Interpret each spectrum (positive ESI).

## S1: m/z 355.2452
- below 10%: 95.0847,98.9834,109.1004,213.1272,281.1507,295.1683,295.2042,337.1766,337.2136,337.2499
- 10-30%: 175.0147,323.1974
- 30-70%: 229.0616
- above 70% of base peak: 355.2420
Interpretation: Fragments with one fitting formula: 109.1004 C8H13+, 95.0847 C7H11+. No confident formula. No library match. Eluted at 590 s.

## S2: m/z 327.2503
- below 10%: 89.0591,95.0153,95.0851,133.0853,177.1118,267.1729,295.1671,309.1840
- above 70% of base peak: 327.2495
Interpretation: Ion C17H36NaO4+, likely [M+Na]+ of C17H36O4; structure open. This ion alone may not settle the call. Eluted at 591 s.

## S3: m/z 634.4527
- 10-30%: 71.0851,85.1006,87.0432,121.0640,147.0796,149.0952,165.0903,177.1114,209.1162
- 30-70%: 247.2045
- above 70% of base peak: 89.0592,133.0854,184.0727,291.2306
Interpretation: Fragments with one fitting formula: 133.0854 C6H13O3+, 121.0640 C8H9O+, 89.0592 C4H9O2+. No confident formula. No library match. Eluted at 594 s.

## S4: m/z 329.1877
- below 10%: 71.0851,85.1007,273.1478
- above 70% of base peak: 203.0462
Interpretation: Peaks explained: 203.0462 C8H12O4P+, 85.1007 C6H13+, 71.0851 C5H11+. Best ion formula, uncertain: C17H30O4P+. Eluted at 598 s.

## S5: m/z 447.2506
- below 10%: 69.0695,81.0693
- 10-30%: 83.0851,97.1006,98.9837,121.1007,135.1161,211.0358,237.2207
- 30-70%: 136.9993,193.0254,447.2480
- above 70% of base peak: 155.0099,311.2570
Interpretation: Main product ions: 311.2570 C19H35O3+, 155.0099 C3H8O5P+. Best ion formula, uncertain: C22H40O7P+. Likely class: Glycerophospholipids. Eluted at 600 s.

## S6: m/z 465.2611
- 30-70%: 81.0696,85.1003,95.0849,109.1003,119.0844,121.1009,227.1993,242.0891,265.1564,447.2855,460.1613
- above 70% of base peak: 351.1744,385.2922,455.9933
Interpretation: Losses from the precursor: HPO3 to 385.2922. Best ion formula, uncertain: C22H42O8P+. This ion alone may not settle the call. Eluted at 601 s.

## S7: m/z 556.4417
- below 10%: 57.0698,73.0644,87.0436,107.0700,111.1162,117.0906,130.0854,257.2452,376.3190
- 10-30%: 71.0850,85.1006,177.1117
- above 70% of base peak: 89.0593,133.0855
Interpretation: Peaks explained: 177.1117 C8H17O4+, 133.0855 C6H13O3+, 89.0593 C4H9O2+. Tentatively Octaethylene glycol monododecyl ether, CCCCCCCCCCCCOCCOCCOCCOCCOCCOCCOCCOCCO or a related isomer (C28H58O9, [M+NH4]+). Likely class: Organooxygen compounds. Eluted at 607 s.
Chance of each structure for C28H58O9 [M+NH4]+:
Octaethylene glycol monododecyl ether, CCCCCCCCCCCCOCCOCCOCCOCCOCCOCCOCCOCCO: 56%
none of these: 44%

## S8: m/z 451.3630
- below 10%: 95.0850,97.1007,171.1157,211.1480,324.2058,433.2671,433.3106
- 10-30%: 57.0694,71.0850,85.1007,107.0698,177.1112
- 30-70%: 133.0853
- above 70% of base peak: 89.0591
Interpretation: Main product ions: 85.1007 C6H13+, 71.0850 C5H11+. Ion C24H51O7+, likely [M+H]+ of C24H50O7; structure open. Eluted at 609 s.
Chance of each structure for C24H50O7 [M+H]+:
Hexaethylene glycol monododecyl ether, CCCCCCCCCCCCOCCOCCOCCOCCOCCOCCO: 46%
CCCCCCCCCCCCC(O)COCCOCCOCCOCCOCCO: 3%
none of these: 51%

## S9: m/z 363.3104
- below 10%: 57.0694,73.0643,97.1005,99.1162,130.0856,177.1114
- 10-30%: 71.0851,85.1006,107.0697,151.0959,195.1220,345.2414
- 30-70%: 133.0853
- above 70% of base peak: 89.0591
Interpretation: Assigned ions: 195.1220 C8H19O5+, 151.0959 C6H15O4+, 107.0697 C4H11O3+, 85.1006 C6H13+, 71.0851 C5H11+, 57.0694 C4H9+. Tentatively 3,6,9,12-Tetraoxatetracosan-1-ol, CCCCCCCCCCCCOCCOCCOCCOCCO or a related isomer (C20H42O5, [M+H]+). Likely class: Organooxygen compounds. Eluted at 611 s.
Chance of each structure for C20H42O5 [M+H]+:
3,6,9,12-Tetraoxatetracosan-1-ol, CCCCCCCCCCCCOCCOCCOCCOCCO: 55%
none of these: 45%

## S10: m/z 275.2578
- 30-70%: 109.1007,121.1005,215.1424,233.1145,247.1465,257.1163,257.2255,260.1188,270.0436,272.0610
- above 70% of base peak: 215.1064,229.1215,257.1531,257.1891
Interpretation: Composition C16H35O3+; not identified further. A better scan would help confirm this. Eluted at 612 s.

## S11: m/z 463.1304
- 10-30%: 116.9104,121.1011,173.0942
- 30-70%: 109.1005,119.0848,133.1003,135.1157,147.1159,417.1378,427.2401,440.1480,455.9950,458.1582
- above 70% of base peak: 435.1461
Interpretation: Fragments with one fitting formula: 147.1159 C11H15+, 119.0848 C9H11+, 109.1005 C8H13+. No confident formula. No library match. Eluted at 615 s.

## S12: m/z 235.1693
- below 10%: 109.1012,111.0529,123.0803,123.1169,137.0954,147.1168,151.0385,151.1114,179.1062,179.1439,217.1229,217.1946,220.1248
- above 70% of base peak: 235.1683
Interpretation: Losses from the precursor: C4H8 to 179.1062. Fragments: 179.1062 C11H15O2+, 151.1114 C10H15O+, 137.0954 C9H13O+, 109.1012 C8H13+. Composition C15H23O2+; not identified further. Eluted at 616 s.

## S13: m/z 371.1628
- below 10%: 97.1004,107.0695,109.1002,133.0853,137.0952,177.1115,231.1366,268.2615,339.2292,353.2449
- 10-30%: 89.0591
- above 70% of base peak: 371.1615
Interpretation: Reads as siloxane background ion. A better scan would help confirm this. Eluted at 623 s.

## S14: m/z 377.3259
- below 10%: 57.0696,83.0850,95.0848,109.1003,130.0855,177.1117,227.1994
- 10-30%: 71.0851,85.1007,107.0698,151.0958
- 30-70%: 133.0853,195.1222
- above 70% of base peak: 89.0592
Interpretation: Assigned ions: 195.1222 C8H19O5+, 151.0958 C6H15O4+, 107.0698 C4H11O3+, 85.1007 C6H13+, 71.0851 C5H11+, 57.0696 C4H9+. Tentatively 2-[2-[2-(2-tridecoxyethoxy)ethoxy]ethoxy]ethanol, CCCCCCCCCCCCCOCCOCCOCCOCCO or a related isomer (C21H44O5, [M+H]+). Eluted at 628 s.
Chance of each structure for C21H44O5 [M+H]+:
2-[2-[2-(2-tridecoxyethoxy)ethoxy]ethoxy]ethanol, CCCCCCCCCCCCCOCCOCCOCCOCCO: 56%
none of these: 44%

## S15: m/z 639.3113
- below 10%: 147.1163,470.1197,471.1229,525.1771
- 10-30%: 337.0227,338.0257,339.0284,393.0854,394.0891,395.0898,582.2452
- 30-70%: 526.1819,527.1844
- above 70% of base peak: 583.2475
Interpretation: Losses from the precursor: C4H8 to 583.2475. Best ion formula, uncertain: C33H51O8P2+. The selected precursor is its M+2 isotope peak. Eluted at 629 s.

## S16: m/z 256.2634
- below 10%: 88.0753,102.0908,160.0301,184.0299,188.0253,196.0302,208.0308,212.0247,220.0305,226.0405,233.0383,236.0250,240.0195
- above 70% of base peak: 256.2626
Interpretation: Composition C16H34NO+; not identified further. A better scan would help confirm this. Eluted at 630 s.

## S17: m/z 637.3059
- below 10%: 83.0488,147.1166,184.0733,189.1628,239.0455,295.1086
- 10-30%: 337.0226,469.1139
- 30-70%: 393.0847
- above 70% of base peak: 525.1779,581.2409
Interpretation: Losses from the precursor: C4H8 to 581.2409. Tentatively CC(C)(C)c1ccc(OP2(=O)OCC3(CO2)COP(=O)(Oc2ccc(C(C)(C)C)cc2C(C)(C)C)OC3)c(C(C)(C)C)c1 (C33H50O8P2, [M+H]+). A better scan would help confirm this. Eluted at 631 s.
Chance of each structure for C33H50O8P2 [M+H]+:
CC(C)(C)c1ccc(OP2(=O)OCC3(CO2)COP(=O)(Oc2ccc(C(C)(C)C)cc2C(C)(C)C)OC3)c(C(C)(C)C)c1: 60%
none of these: 40%

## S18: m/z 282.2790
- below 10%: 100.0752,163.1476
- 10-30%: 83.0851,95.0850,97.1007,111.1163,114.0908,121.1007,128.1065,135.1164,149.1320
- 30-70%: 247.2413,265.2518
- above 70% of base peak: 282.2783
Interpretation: Losses from the precursor: NH3 to 265.2518, H2O + NH3 to 247.2413. Assigned ions: 265.2518 C18H33O+, 247.2413 C18H31+, 97.1007 C7H13+. Tentatively the lipid FA 18:1 amide (C18H35NO, [M+H]+). Eluted at 633 s.

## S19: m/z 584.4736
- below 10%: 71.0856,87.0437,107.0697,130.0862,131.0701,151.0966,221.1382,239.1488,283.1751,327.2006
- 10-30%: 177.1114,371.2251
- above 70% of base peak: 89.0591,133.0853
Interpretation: Fragments: 177.1114 C8H17O4+, 133.0853 C6H13O3+, 89.0591 C4H9O2+. Tentatively CCCCCCCCCCCCCCOCCOCCOCCOCCOCCOCCOCCOCCO or a related isomer (C30H62O9, [M+NH4]+). Likely class: Organooxygen compounds. Eluted at 637 s.
Chance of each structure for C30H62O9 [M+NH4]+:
CCCCCCCCCCCCCCOCCOCCOCCOCCOCCOCCOCCOCCO: 59%
none of these: 41%

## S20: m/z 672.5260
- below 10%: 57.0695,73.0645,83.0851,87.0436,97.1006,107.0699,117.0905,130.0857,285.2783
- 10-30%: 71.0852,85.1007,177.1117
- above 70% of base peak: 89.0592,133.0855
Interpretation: Peaks explained: 177.1117 C8H17O4+, 133.0855 C6H13O3+, 107.0699 C4H11O3+, 89.0592 C4H9O2+, 85.1007 C6H13+, 71.0852 C5H11+. Tentatively CCCCCCCCCCCCCCOCCOCCOCCOCCOCCOCCOCCOCCOCCOCCO or a related isomer (C34H70O11, [M+NH4]+). Likely class: Organooxygen compounds. Eluted at 638 s.
Chance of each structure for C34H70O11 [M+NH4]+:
CCCCCCCCCCCCCCOCCOCCOCCOCCOCCOCCOCCOCCOCCOCCO: 44%
none of these: 56%

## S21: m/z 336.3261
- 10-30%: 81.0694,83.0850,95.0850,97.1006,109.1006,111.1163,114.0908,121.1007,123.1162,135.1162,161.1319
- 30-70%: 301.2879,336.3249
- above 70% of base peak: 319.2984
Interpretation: Losses from the precursor: NH3 to 319.2984, H2O + NH3 to 301.2879. Fragment formulas: 319.2984 C22H39O+, 301.2879 C22H37+, 95.0850 C7H11+. Composition C22H42NO+; not identified further. Eluted at 639 s.

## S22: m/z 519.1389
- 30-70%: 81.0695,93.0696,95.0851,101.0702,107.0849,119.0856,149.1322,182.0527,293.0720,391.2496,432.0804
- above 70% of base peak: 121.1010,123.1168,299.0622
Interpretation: Reads as siloxane background ion. A better scan would help confirm this. Eluted at 640 s.

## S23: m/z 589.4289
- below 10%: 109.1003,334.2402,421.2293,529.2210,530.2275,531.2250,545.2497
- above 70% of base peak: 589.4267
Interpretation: Composition C30H62NaO9+; not identified further. This ion alone may not settle the call. Eluted at 640 s.

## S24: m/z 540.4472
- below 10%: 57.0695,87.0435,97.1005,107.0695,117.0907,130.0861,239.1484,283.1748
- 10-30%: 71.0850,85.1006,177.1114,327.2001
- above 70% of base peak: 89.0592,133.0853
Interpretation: Fragments: 327.2001 C14H31O8+, 283.1748 C12H27O7+, 107.0695 C4H11O3+, 85.1006 C6H13+, 71.0850 C5H11+, 57.0695 C4H9+. Tentatively CCCCCCCCCCCCCCOCCOCCOCCOCCOCCOCCOCCO or a related isomer (C28H58O8, [M+NH4]+). Likely class: Organooxygen compounds. Eluted at 642 s.
Chance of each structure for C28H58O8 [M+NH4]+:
CCCCCCCCCCCCCCOCCOCCOCCOCCOCCOCCOCCO: 58%
none of these: 42%

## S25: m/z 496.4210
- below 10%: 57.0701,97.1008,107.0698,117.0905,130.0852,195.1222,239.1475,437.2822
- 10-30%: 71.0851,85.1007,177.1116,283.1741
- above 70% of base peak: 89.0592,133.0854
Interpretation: Fragments: 283.1741 C12H27O7+, 85.1007 C6H13+. Ion C26H58NO7+, likely [M+NH4]+ of C26H54O7; structure open. Eluted at 642 s.
Chance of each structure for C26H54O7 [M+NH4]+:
3,6,9,12,15,18-Hexaoxadotriacontan-1-ol, CCCCCCCCCCCCCCOCCOCCOCCOCCOCCOCCO: 30%
CCCCCCCCCCCCC(C)OCCOCCOCCOCCOCCOCCO (in silico): 7%
none of these: 63%

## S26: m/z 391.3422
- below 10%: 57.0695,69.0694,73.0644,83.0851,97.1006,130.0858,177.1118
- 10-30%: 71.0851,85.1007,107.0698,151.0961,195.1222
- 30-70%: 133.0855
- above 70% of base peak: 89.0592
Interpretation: Fragments: 195.1222 C8H19O5+, 85.1007 C6H13+, 71.0851 C5H11+. Tentatively 2-[2-[2-(2-tetradecoxyethoxy)ethoxy]ethoxy]ethanol, CCCCCCCCCCCCCCOCCOCCOCCOCCO or a related isomer (C22H46O5, [M+H]+). Eluted at 644 s.
Chance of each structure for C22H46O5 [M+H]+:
2-[2-[2-(2-tetradecoxyethoxy)ethoxy]ethoxy]ethanol, CCCCCCCCCCCCCCOCCOCCOCCOCCO: 70%
none of these: 30%

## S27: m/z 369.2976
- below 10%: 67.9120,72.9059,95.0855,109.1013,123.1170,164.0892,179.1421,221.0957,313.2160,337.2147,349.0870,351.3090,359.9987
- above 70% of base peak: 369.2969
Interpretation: Best ion formula, uncertain: C20H42NaO4+. This ion alone may not settle the call. Eluted at 646 s.

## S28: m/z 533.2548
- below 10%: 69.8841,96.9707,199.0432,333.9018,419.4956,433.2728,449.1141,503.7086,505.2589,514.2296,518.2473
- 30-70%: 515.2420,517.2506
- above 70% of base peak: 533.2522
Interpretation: Losses from the precursor: H2O to 515.2420. Best ion formula, uncertain: C33H33N4O3+. Likely class: Tetrapyrroles and derivatives. Eluted at 647 s.
Chance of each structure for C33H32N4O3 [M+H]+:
C=CC1=C(C)C2=NC1=CC1=NC(=CC3=C(C)C4=C(O)C5(O)C(=O)CCC6C(=C5C4=N3)NC(=C2)C6C)C(CC)=C1C: 30%
none of these: 70%

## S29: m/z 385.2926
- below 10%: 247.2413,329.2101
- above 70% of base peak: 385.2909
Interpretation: [M+Na]+ of C20H42O5; probably 3,6,9,12-Tetraoxatetracosan-1-ol, CCCCCCCCCCCCOCCOCCOCCOCCO or a near isomer. This ion alone may not settle the call. Eluted at 648 s.

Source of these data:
Source given for the study: environmental samples
Mass spectrometer: LTQ Orbitrap Elite
This injection: material: seawater or river water; setting: surf zone; method: LC-MS/MS positive mode, LTQ Orbitrap Elite; extract: PPL solid-phase extraction; latitude and longitude as deposited: 32.63 N, 117.14 W
Dataset: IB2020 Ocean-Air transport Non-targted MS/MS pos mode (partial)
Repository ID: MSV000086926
